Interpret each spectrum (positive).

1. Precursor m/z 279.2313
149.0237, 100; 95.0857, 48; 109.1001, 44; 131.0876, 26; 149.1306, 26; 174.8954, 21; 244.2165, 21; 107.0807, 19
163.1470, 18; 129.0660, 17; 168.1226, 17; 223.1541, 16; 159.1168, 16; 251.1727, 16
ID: Tentative composition C18H31O2+. Much of the strong signal is not assigned to this ion. RT 672 s.

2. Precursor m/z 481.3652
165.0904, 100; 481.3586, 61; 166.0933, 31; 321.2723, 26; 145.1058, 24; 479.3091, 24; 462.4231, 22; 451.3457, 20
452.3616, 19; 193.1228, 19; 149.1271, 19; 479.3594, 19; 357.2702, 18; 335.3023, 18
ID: Low-mass fragments fit 149.1271 C6H17N2O2+. RT 681 s.

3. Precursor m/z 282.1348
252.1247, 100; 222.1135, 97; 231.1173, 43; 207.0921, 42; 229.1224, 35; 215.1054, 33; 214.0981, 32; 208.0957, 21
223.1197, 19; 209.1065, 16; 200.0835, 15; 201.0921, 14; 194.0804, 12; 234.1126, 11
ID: Mass differences fit CH2O to 252.1247, C2H4O2 to 222.1135. RT 692 s.

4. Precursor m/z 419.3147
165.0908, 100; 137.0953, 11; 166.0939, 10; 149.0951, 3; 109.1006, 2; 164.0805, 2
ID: C26H43O4+; most likely C26H42O4 as [M+H]+. No structure assigned. RT 695 s.
Ranked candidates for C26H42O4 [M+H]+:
  11'-Carboxy-alpha-chromanol, Cc1c(C)c2c(c(C)c1O)CCC(C)(CCCC(C)CCCC(C)CCC(=O)O)O2: 50%
  CCCCCCOCCCCCCC(=O)C1(C)CCc2c(C)c(O)c(C)c(C)c2O1: 3%
  none of these: 47%
Fragment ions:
  137.0953 C9H13O+
  165.0908 C10H13O2+

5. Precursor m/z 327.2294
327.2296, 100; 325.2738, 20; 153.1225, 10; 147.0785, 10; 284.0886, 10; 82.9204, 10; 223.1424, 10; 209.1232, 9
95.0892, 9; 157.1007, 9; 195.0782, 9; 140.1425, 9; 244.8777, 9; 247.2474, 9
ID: Tentative composition C20H32NaO2+. A better scan would help confirm this. RT 714 s.

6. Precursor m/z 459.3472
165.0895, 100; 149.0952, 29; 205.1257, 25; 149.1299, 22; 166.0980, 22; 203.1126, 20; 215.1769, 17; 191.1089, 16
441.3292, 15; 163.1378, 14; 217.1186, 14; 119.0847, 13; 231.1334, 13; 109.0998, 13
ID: Composition C29H47O4+; not identified further. RT 715 s.

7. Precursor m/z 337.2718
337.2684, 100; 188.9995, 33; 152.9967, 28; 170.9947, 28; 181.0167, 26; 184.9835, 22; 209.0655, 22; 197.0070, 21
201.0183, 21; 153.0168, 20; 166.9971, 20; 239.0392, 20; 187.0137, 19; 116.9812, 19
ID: Composition C19H38NaO3+; not identified further. This ion alone may not settle the call. Much of the strong signal is not assigned to this ion. RT 719 s.

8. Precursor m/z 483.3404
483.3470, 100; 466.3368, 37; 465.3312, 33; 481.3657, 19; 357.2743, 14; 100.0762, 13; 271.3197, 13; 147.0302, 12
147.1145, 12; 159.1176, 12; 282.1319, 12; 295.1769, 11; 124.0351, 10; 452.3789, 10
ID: Mass differences fit H2O to 465.3312. Low-mass fragments fit 159.1176 C12H15+, 100.0762 C5H10NO+. RT 727 s.

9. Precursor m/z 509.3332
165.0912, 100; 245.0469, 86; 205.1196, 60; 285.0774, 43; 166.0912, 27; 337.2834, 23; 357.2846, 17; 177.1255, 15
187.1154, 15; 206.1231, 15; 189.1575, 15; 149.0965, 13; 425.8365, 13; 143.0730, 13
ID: Low-mass fragments fit 149.0965 C10H13O+. RT 728 s.

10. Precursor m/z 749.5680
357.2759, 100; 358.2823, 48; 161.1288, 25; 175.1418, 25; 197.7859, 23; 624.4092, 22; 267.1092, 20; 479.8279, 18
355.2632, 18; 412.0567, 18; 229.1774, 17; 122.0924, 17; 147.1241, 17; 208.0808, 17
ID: Tentative composition C48H77O6+. A better scan would help confirm this. Much of the strong signal is not assigned to this ion. RT 769 s.

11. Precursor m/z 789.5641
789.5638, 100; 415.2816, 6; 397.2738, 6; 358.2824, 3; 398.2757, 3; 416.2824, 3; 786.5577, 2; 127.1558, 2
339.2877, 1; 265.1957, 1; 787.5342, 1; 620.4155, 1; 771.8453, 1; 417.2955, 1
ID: Tentatively CC(CCC(=O)O)C1CCC2C3C(O)CC4CC(OC(=O)CCC(C)C5CCC6C7CCC8CC(O)CCC8(C)C7CC(O)C56C)CCC4(C)C3CCC12C or a related isomer (C48H78O7, [M+Na]+). RT 795 s.

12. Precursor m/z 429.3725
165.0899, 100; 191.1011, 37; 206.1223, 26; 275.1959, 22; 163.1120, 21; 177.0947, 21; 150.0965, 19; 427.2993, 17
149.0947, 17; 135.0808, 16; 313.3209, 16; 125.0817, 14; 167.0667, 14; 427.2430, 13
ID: Composition C29H49O2+; not identified further. Much of the strong signal is not assigned to this ion. RT 864 s.

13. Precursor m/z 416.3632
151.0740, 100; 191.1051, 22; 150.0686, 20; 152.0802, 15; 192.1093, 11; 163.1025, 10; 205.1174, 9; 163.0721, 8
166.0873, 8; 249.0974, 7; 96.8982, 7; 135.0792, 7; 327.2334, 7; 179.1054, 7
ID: Tentative formulas, best first: C26H46N3O+ (43% of fragment height). RT 876 s.

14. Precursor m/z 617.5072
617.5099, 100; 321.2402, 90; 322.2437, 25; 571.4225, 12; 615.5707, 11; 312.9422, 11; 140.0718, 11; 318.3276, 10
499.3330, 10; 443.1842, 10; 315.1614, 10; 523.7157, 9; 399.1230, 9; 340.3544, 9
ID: Tentative composition C37H70NaO5+. A better scan would help confirm this. RT 943 s.

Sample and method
Listed for the study as a whole: Homo sapiens, Rattus norvegicus
Instrument: maXis
Preparation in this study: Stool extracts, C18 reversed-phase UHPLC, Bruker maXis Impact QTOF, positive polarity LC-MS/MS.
Material: stool
Method: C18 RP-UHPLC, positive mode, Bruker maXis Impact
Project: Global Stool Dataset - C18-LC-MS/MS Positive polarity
Keywords: Stool
